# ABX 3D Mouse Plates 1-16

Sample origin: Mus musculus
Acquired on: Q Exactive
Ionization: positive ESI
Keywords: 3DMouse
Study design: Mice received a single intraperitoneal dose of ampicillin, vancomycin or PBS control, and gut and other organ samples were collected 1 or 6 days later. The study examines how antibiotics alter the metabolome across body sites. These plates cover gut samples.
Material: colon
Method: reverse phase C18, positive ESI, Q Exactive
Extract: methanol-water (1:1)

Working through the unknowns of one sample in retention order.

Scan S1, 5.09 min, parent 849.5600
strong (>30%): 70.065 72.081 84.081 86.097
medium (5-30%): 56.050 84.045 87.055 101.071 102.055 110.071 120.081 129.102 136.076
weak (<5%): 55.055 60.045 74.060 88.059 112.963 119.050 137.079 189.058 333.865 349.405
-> Low-mass fragments fit 136.076 C8H10NO+, 129.102 C6H13N2O+, 120.081 C8H10N+, 110.071 C5H8N3+, 102.055 C4H8NO2+, 101.071 C4H9N2O+, 87.055 C3H7N2O+, 86.097 C5H12N+, 84.081 C5H10N+, 84.045 C4H6NO+, 72.081 C4H10N+, 70.065 C4H8N+, 56.050 C3H6N+. Often a marker: 136.076 (tyrosine immonium), 120.081 (phenylalanine immonium), 110.071 (histidine immonium); isomers are possible.

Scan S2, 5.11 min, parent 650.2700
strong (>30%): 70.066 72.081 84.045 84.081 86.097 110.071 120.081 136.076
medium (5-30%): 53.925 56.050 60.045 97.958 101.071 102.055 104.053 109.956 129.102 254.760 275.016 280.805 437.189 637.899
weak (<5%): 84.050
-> Low-mass fragments fit 136.076 C8H10NO+, 129.102 C6H13N2O+, 120.081 C8H10N+, 110.071 C5H8N3+, 102.055 C4H8NO2+, 101.071 C4H9N2O+, 86.097 C5H12N+, 84.081 C5H10N+, 84.045 C4H6NO+, 72.081 C4H10N+, 70.066 C4H8N+, 56.050 C3H6N+. Often a marker: 136.076 (tyrosine immonium), 120.081 (phenylalanine immonium), 110.071 (histidine immonium); isomers are possible. Ranked ion formulas (unconfirmed): C34H40N3O10+ 0.09.

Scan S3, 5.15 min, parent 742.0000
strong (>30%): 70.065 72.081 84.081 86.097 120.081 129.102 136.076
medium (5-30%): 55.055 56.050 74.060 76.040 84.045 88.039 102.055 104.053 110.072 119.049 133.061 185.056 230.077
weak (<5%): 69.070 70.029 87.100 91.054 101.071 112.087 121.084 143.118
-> Low-mass fragments fit 136.076 C8H10NO+, 129.102 C6H13N2O+, 120.081 C8H10N+, 110.072 C5H8N3+, 102.055 C4H8NO2+, 88.039 C3H6NO2+, 86.097 C5H12N+, 84.081 C5H10N+, 84.045 C4H6NO+, 76.040 C2H6NO2+, 74.060 C3H8NO+, 72.081 C4H10N+, 70.065 C4H8N+, 56.050 C3H6N+, 55.055 C4H7+. Often a marker: 136.076 (tyrosine immonium), 120.081 (phenylalanine immonium), 110.072 (histidine immonium); isomers are possible.

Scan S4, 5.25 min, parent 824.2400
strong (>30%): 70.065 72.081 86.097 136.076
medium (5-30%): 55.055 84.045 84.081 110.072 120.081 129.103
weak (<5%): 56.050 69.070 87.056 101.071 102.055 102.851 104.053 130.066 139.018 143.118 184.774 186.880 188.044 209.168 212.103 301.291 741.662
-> Low-mass fragments fit 136.076 C8H10NO+, 129.103 C6H13N2O+, 120.081 C8H10N+, 110.072 C5H8N3+, 86.097 C5H12N+, 84.081 C5H10N+, 84.045 C4H6NO+, 72.081 C4H10N+, 70.065 C4H8N+, 55.055 C4H7+. Often a marker: 136.076 (tyrosine immonium), 120.081 (phenylalanine immonium), 110.072 (histidine immonium); isomers are possible.

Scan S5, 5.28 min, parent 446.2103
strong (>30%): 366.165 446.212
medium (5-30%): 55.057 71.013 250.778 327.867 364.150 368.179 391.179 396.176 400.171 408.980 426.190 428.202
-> Losses from the precursor: H2O to 428.202. Low-mass fragments fit 71.013 C3H3O2+.

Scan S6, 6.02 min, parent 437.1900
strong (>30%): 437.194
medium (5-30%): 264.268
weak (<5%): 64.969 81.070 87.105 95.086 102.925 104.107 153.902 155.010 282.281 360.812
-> Low-mass fragments fit 104.107 C5H14NO+, 95.086 C7H11+, 81.070 C6H9+. Often a marker: 104.107 (choline); isomers are possible.

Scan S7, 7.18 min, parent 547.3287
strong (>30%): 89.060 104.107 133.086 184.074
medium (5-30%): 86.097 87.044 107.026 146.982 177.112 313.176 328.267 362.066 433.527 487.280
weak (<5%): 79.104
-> Low-mass fragments fit 133.086 C6H13O3+, 104.107 C5H14NO+, 89.060 C4H9O2+, 87.044 C4H7O2+, 86.097 C5H12N+. Often a marker: 133.086 (polyethylene glycol unit), 104.107 (choline), 89.060 (polyethylene glycol unit); isomers are possible.

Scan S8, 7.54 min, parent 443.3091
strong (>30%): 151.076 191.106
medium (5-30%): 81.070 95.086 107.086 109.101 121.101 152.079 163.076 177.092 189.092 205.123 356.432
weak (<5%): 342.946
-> Low-mass fragments fit 121.101 C9H13+, 109.101 C8H13+, 107.086 C8H11+, 95.086 C7H11+, 81.070 C6H9+.

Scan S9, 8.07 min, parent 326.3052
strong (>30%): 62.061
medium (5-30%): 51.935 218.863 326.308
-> Likely the lipid NAE 18:1 (C20H39NO2, [M+H]+). (p = 0.81).
Assigned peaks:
- 62.061 C2H8NO+
- 326.308 precursor
